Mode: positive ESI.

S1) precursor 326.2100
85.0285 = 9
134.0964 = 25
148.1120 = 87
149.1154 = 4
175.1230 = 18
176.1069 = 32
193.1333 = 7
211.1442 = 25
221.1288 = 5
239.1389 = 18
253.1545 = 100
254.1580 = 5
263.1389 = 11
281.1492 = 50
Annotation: Low-mass fragments fit 148.1120 C10H14N+, 134.0964 C9H12N+, 85.0285 C4H5O2+. RT 3.3 min.

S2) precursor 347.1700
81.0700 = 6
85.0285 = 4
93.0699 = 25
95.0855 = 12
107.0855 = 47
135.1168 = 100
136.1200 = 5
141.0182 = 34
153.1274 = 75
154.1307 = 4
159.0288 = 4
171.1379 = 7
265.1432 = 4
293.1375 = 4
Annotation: Ion C16H27O8+, likely [M+H]+ of C16H26O8; structure open. (p = 0.86). RT 3.2 min.
Peaks:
293.1375 C16H21O5+ (3 H2O lost)
171.1379 C10H19O2+ (C6H8O6 lost)
153.1274 C10H17O+ (C6H10O7 lost)
141.0182 C6H5O4+
135.1168 C10H15+
107.0855 C8H11+
95.0855 C7H11+
93.0699 C7H9+
85.0285 C4H5O2+
81.0700 C6H9+

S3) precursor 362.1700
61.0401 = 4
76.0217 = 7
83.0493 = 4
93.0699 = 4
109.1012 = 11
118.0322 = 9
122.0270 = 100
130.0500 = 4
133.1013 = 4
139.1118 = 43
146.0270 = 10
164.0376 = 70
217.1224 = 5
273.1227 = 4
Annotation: Low-mass fragments fit 139.1118 C9H15O+, 109.1012 C8H13+. RT 3.4 min.

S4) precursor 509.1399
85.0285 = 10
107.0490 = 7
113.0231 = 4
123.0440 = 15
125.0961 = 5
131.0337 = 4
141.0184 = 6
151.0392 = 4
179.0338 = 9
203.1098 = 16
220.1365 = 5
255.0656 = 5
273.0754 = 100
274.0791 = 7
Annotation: Low-mass fragments fit 141.0184 C6H5O4+, 123.0440 C7H7O2+, 107.0490 C7H7O+, 85.0285 C4H5O2+. Formula candidates: C17H30N2NaO12S+ 0.20. RT 3.2 min.

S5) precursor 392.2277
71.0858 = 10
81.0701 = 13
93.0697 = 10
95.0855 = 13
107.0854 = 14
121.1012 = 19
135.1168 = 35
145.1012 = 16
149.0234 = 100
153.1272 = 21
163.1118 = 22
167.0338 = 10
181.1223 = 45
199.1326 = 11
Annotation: Ion formula probably C18H34NO8+. A better scan would help confirm this. (p = 0.87). RT 3.2 min.
Peaks:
199.1326 C11H19O3+ (C7H15NO5 lost)
181.1223 C11H17O2+
167.0338 C8H7O4+
163.1118 C11H15O+
153.1272 C10H17O+
149.0234 C8H5O3+
145.1012 C11H13+
135.1168 C10H15+
121.1012 C9H13+
107.0854 C8H11+
95.0855 C7H11+
93.0697 C7H9+
81.0701 C6H9+
71.0858 C5H11+

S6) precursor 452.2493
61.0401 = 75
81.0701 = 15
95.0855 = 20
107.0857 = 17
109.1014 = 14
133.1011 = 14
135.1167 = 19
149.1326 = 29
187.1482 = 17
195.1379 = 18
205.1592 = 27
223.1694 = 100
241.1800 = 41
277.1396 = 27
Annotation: Ion C20H38NO10+, likely [M+NH4]+ of C20H34O10; structure open. A better scan would help confirm this. (p = 0.91). RT 3.3 min.
Peaks:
241.1800 C14H25O3+
223.1694 C14H23O2+
205.1592 C14H21O+
195.1379 C12H19O2+
187.1482 C14H19+
149.1326 C11H17+
135.1167 C10H15+
133.1011 C10H13+
109.1014 C8H13+
107.0857 C8H11+
95.0855 C7H11+
81.0701 C6H9+

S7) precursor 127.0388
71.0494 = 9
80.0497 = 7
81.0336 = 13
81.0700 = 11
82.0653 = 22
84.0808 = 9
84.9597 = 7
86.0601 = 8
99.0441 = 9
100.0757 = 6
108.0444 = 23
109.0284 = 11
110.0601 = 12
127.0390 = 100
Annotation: Losses from the precursor: H2O to 109.0284, CO to 99.0441, CH2O2 to 81.0336. Low-mass fragments fit 109.0284 C6H5O2+, 99.0441 C5H7O2+, 81.0336 C5H5O+, 71.0494 C4H7O+. RT 3.3 min.

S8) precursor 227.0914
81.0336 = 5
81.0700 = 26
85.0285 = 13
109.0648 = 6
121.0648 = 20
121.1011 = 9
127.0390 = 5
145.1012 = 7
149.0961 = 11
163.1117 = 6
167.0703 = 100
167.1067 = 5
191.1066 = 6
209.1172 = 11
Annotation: Ion C11H15O5+, likely [M+H]+ of C11H14O5; structure open. (p = 0.88). RT 3.4 min.
Peaks:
167.0703 C9H11O3+ (C2H4O2 lost)
149.0961 C10H13O+ (CH2O4 lost)
127.0390 C6H7O3+ (C5H8O2 lost)
121.1011 C9H13+ (C2H2O5 lost)
121.0648 C8H9O+ (C3H6O4 lost)
109.0648 C7H9O+ (C4H6O4 lost)
85.0285 C4H5O2+ (C7H10O3 lost)
81.0700 C6H9+ (C5H6O5 lost)
81.0336 C5H5O+ (C6H10O4 lost)

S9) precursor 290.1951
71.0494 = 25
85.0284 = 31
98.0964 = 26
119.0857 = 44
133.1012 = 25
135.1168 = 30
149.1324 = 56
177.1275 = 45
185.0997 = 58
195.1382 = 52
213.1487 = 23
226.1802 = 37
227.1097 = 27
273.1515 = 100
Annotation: Ion formula probably C14H28NO5+. A better scan would help confirm this. (p = 0.53). RT 3.4 min.
Peaks:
226.1802 C13H24NO2+ (CH2O2 + H2O lost)
213.1487 C12H21O3+ (C2H7NO2 lost)
195.1382 C12H19O2+ (C2H9NO3 lost)
177.1275 C12H17O+ (C2H11NO4 lost)
149.1324 C11H17+ (C3H11NO5 lost)
135.1168 C10H15+ (C4H13NO5 lost)
133.1012 C10H13+ (C4H15NO5 lost)
119.0857 C9H11+ (C5H17NO5 lost)
85.0284 C4H5O2+
71.0494 C4H7O+

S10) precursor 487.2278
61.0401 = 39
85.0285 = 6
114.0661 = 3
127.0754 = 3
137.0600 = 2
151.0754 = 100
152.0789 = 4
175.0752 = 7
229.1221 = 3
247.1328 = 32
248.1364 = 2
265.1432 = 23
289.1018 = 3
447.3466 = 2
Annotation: Low-mass fragments fit 85.0285 C4H5O2+. Formula candidates: C22H35N2O10+ 0.41. RT 3.4 min.

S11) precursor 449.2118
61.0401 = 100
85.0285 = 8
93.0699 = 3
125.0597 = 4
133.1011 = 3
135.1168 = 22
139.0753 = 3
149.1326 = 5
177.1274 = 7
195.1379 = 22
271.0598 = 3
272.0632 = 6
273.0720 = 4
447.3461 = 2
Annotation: Low-mass fragments fit 149.1326 C11H17+, 135.1168 C10H15+, 85.0285 C4H5O2+. Formula candidates: C19H33N2O10+ 0.25. RT 3.3 min.

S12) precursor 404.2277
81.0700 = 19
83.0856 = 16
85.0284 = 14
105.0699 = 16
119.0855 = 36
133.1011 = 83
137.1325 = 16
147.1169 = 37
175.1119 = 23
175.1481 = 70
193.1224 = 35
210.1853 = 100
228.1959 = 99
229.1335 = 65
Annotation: Ion formula probably C19H34NO8+. (p = 0.56). RT 3.3 min.
Peaks:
228.1959 C13H26NO2+ (C6H8O6 lost)
210.1853 C13H24NO+ (C6H10O7 lost)
193.1224 C12H17O2+
175.1481 C13H19+
175.1119 C12H15O+
147.1169 C11H15+
137.1325 C10H17+
133.1011 C10H13+
119.0855 C9H11+
105.0699 C8H9+
85.0284 C4H5O2+
83.0856 C6H11+
81.0700 C6H9+

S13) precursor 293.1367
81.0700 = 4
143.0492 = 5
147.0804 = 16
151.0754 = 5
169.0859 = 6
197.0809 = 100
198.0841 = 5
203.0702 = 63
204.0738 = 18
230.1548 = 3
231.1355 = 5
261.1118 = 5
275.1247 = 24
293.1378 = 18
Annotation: Ion formula probably C16H21O5+. A better scan would help confirm this. (p = 0.55). RT 3.3 min.
Peaks:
293.1378 precursor
261.1118 C15H17O4+ (CH4O lost)
203.0702 C12H11O3+ (C4H10O2 lost)
197.0809 C10H13O4+ (C6H8O lost)
169.0859 C9H13O3+ (C7H8O2 lost)
151.0754 C9H11O2+ (C7H10O3 lost)
147.0804 C10H11O+ (C6H10O4 lost)
143.0492 C10H7O+ (C6H14O4 lost)

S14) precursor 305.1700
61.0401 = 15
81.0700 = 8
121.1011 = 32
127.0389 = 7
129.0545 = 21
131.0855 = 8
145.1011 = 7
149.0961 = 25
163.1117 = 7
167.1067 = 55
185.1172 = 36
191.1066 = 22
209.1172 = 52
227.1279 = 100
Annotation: Low-mass fragments fit 163.1117 C11H15O+, 149.0961 C10H13O+, 145.1011 C11H13+, 131.0855 C10H11+, 129.0545 C6H9O3+, 127.0389 C6H7O3+, 121.1011 C9H13+, 81.0700 C6H9+. Formula candidates: C13H25N2O6+ 0.44. RT 3.4 min.

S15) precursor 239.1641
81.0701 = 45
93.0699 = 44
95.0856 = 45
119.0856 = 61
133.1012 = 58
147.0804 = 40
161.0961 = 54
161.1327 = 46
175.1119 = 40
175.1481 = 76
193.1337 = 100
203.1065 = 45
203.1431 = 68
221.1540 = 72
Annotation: Losses from the precursor: H2O to 221.1540, 2 H2O to 203.1431, CH2O2 + H2O to 175.1481. Low-mass fragments fit 161.1327 C12H17+, 133.1012 C10H13+, 119.0856 C9H11+, 95.0856 C7H11+, 93.0699 C7H9+, 81.0701 C6H9+. RT 3.3 min.

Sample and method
Organism: Homo sapiens
Mass spectrometer: Q Exactive
Preparation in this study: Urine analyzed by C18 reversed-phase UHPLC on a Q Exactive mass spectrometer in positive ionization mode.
Method: C18 RP-UHPLC positive mode, Q Exactive
Material: urine
Clinical group: type 1 diabetes
Data set: SEED Grants - - Urine
Repository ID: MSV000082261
